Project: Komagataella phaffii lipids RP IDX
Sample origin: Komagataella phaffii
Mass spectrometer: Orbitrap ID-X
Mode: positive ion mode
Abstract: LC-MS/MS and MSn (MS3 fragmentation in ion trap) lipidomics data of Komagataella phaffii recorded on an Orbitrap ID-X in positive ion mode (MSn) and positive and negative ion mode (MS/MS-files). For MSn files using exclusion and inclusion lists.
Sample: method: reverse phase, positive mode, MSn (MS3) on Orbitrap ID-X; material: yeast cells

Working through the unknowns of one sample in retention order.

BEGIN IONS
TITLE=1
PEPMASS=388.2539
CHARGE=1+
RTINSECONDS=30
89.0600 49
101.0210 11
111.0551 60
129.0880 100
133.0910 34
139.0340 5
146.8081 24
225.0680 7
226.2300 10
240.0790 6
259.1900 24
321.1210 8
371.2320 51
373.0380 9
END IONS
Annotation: Tentative composition C16H38NO9+. This spectrum alone may not be enough to confirm it. Much of the strong signal is not assigned to this ion.

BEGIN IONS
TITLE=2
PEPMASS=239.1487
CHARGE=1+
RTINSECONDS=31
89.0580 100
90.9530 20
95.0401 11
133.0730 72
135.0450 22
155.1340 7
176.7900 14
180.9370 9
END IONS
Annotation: Ion formula C10H23O6+; adduct and structure open. This scan alone may not settle the call. Much of the strong signal is not assigned to this ion.

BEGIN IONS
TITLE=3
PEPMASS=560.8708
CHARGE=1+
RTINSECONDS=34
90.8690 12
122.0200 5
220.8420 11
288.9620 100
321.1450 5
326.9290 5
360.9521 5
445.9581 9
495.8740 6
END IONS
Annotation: Reads as inorganic or metal-containing ion.

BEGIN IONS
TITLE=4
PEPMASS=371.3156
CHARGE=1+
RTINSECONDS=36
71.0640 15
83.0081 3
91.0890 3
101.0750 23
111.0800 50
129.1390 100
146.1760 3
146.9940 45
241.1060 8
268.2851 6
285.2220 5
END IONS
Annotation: Ion formula C22H43O4+; adduct and structure open. This scan alone may not settle the call. Much of the strong signal is not assigned to this ion.

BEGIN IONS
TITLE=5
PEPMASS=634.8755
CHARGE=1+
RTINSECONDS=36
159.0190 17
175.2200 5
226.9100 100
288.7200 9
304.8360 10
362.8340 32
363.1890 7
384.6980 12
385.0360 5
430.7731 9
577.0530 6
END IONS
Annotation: Reads as inorganic or metal-containing ion.

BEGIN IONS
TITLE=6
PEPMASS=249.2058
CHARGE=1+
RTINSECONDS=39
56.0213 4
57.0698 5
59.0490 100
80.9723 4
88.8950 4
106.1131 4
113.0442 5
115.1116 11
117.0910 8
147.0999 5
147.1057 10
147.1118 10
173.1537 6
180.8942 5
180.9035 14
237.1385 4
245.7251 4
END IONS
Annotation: Tentative composition C13H29O4+. This spectrum alone may not be enough to confirm it.

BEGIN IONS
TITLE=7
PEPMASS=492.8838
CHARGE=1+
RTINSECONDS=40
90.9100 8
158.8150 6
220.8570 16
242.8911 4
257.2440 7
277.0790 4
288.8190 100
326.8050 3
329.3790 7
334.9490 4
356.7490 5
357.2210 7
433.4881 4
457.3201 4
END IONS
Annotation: Reads as inorganic or metal-containing ion.

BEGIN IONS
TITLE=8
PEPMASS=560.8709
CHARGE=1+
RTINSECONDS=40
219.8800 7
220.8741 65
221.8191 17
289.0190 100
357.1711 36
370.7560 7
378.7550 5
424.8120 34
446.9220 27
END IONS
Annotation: Reads as inorganic or metal-containing ion.
